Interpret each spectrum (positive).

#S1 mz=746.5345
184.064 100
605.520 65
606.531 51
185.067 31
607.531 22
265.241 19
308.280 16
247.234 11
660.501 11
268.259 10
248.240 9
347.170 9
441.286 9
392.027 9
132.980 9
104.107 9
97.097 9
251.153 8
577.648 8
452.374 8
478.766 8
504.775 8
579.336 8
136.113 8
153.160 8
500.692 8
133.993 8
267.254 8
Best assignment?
Losses from the precursor: C2H8NO4P to 605.520. Fragments with one fitting formula: 136.113 C9H14N+, 104.107 C5H14NO+. Retention 584 s.

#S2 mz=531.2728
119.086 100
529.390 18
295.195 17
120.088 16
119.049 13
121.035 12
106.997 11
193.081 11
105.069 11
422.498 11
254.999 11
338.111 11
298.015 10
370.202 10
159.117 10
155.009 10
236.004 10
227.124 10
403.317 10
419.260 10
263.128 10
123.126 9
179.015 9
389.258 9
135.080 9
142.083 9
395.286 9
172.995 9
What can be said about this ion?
Fragments with one fitting formula: 159.117 C12H15+, 119.086 C9H11+. Retention 548 s.

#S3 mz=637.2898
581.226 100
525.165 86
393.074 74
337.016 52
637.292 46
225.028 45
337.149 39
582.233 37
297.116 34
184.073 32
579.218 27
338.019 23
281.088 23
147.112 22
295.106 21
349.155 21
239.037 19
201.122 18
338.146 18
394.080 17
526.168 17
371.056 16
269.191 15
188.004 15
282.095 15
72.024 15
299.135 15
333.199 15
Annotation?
Fragments with one fitting formula: 147.112 C6H15N2O2+. Retention 588 s.

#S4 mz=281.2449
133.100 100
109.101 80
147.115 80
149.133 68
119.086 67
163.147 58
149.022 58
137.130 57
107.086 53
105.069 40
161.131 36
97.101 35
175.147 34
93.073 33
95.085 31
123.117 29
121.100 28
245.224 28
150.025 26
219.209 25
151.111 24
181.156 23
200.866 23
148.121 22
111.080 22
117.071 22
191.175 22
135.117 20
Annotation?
Composition C18H33O2+; not identified further. This scan alone may not settle the call. Retention 518 s.

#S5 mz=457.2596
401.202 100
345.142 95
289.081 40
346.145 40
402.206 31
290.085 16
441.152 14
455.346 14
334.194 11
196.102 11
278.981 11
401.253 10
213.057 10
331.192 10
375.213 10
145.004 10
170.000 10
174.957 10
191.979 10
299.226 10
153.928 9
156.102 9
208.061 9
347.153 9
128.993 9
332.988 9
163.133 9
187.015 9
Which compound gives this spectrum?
Losses from the precursor: C4H8 to 401.202. Fragments with one fitting formula: 163.133 C8H19O3+. Retention 621 s.

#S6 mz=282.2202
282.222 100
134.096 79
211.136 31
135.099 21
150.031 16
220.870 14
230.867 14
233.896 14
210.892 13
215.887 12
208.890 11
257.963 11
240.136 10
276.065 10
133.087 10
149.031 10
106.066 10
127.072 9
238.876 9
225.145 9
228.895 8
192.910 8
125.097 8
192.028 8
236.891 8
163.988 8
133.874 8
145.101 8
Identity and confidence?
Composition C20H28N+; not identified further. This scan alone may not settle the call. Retention 553 s.

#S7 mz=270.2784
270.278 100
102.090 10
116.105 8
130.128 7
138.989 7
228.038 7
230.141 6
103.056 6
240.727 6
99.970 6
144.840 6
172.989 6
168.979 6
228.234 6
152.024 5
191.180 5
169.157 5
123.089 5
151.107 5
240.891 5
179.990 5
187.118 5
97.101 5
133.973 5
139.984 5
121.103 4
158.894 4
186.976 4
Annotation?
Tentative composition C17H36NO+. Retention 502 s.

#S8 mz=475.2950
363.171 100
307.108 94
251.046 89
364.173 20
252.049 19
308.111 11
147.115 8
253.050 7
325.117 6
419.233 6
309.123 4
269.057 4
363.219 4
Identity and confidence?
Ion C28H44O4P+, likely [M+H]+ of C28H43O4P; structure open. (p = 0.88). Retention 500 s.
Fragment ions: 251.046: C12H12O4P+; 307.108: C16H20O4P+ (C12H24 lost); 363.171: C20H28O4P+ (C8H16 lost); 419.233: C24H36O4P+ (C4H8 lost)
Ranked candidates for C28H43O4P [M+H]+: bis(2,4-ditert-butylphenyl) hydrogen phosphate, CC(C)(C)c1ccc(OP(=O)(O)Oc2ccc(C(C)(C)C)cc2C(C)(C)C)c(C(C)(C)C)c1 (30%); bis(2,6-ditert-butylphenyl) hydrogen phosphate, CC(C)(C)c1cccc(C(C)(C)C)c1OP(=O)(O)Oc1c(C(C)(C)C)cccc1C(C)(C)C (7%); CC(C)(C)CC(C)(C)c1ccc(OP(=O)(O)Oc2ccc(C(C)(C)CC(C)(C)C)cc2)cc1 (4%); bis(3,5-ditert-butylphenyl) hydrogen phosphate, CC(C)(C)c1cc(OP(=O)(O)Oc2cc(C(C)(C)C)cc(C(C)(C)C)c2)cc(C(C)(C)C)c1 (3%); other (56%)

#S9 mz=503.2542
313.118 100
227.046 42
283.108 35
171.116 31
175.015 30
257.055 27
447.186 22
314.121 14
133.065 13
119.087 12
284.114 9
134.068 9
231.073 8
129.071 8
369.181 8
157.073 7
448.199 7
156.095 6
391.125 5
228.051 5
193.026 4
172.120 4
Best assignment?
Fragments with one fitting formula: 129.071 C10H9+, 119.087 C9H11+. Retention 521 s.

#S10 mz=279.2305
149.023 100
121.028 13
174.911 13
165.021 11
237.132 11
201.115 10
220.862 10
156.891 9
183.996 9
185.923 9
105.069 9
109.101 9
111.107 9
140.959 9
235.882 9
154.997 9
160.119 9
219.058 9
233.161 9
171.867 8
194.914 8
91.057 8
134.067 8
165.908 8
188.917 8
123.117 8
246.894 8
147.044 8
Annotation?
Tentative composition C18H31O2+. Some main peaks are unassigned, so the spectrum may be mixed. Retention 480 s.

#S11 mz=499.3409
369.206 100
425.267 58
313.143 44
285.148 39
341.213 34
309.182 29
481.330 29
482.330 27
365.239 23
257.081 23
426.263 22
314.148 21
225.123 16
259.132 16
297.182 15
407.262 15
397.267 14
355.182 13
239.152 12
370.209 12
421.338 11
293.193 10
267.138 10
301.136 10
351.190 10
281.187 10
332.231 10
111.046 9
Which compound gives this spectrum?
Composition C31H47O5+; not identified further. This scan alone may not settle the call. (p = 0.95). Retention 547 s.
Fragment ions: 257.081: C15H13O4+; 259.132: C16H19O3+; 267.138: C18H19O2+; 285.148: C18H21O3+; 293.193: C21H25O+; 313.143: C19H21O4+ (C12H26O lost); 341.213: C22H29O3+ (C9H18O2 lost); 369.206: C23H29O4+ (C8H18O lost); 425.267: C27H37O4+ (C4H10O lost); 481.330: C31H45O4+ (H2O lost)
Ranked candidates: CC(C)=CCCC1(C)C(CC=C(C)C)CC2(C)C(=O)C1(C(=O)C(C)C)C(=O)C1=C2OC(C(C)(C)O)C1 as [M+H]+ (4%); CCC(C)C(=O)C12C(=O)C(CC=C(C)C)=C3OC(C(C)(C)O)CC3(CC(CC=C(C)C)C1(C)C)C2=O as [M+H]+ (3%); Butyl lucidenate Q, CCCCOC(=O)CCC(C)C1CC(O)C2(C)C3=C(C(=O)CC12C)C1(C)CCC(=O)C(C)(C)C1CC3O as [M+H-H2O]+ (3%); other (90%)

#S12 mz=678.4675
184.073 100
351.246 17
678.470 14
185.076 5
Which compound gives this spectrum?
Likely the lipid PC 27:1;O (C35H68NO9P, [M+H]+). This scan alone may not settle the call. (p = 0.79). Retention 502 s.
Fragment ions: 184.073: C5H15NO4P+; 678.470: C35H69NO9P+ (precursor)

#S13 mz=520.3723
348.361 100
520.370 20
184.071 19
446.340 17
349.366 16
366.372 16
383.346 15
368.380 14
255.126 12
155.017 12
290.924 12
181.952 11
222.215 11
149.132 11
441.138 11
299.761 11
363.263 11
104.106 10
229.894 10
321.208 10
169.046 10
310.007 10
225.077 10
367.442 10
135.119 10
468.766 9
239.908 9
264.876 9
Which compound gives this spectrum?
Tentative composition C27H55NO6P+. This scan alone may not settle the call. Retention 486 s.

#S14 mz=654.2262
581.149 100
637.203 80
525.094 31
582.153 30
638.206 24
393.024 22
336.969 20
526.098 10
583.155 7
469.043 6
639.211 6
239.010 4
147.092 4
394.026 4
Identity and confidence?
Tentative formulas, best first: C33H37FN3O8S+ (score 0.09, explains 98%). Losses from the precursor: NH3 to 637.203. Retention 579 s.

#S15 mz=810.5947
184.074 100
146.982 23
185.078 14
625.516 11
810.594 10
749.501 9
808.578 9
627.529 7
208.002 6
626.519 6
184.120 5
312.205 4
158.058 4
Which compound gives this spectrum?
Tentatively the lipid PC 38:4 (C46H84NO8P, [M+H]+). This scan alone may not settle the call. (p = 0.62). Retention 606 s.
Fragment ions: 158.058: C3H13NO4P+; 184.074: C5H15NO4P+; 810.594: C46H85NO8P+ (precursor)

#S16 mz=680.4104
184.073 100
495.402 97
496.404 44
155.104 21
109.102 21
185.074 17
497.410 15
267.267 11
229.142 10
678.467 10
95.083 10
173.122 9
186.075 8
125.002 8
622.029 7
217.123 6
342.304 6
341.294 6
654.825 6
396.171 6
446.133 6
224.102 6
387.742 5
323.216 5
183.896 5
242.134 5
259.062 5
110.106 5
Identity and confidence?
Tentatively the lipid PS 27:1;O (C33H62NO11P, [M+H]+). (p = 0.63). Retention 487 s.
Fragment ions: 109.102: C8H13+; 184.073: C5H15NO4P+; 217.123: C14H17O2+; 259.062: C14H11O5+; 267.267: C18H35O+; 342.304: C20H40NO3+; 495.402: C30H55O5+ (C3H8NO6P lost)

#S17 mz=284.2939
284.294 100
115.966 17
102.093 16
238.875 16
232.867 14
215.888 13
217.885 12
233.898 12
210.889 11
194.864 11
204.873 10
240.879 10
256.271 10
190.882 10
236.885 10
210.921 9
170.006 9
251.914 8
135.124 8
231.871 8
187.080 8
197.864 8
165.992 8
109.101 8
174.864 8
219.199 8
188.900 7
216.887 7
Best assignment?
Tentative composition C18H38NO+. Some main peaks are unassigned, so the spectrum may be mixed. Retention 533 s.

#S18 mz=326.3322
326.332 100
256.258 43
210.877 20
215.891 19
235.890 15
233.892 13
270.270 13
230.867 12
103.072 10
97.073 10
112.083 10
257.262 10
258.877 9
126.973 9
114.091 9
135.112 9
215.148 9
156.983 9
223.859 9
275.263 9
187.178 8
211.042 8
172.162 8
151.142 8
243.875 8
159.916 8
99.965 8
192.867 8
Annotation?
Losses from the precursor: C4H8 to 270.270. Retention 623 s.

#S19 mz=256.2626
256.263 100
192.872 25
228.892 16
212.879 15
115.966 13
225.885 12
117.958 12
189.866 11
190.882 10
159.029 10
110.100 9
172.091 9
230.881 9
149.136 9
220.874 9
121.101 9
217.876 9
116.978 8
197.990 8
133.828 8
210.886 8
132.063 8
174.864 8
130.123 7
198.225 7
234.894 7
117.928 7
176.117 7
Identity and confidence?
Tentative composition C16H34NO+. This scan alone may not settle the call. Some main peaks are unassigned, so the spectrum may be mixed. Retention 476 s.

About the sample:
Source: Homo sapiens
Acquired on: maXis
Preparation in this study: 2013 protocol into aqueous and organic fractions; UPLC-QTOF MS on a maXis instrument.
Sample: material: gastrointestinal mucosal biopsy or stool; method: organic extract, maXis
Project: Human dataset
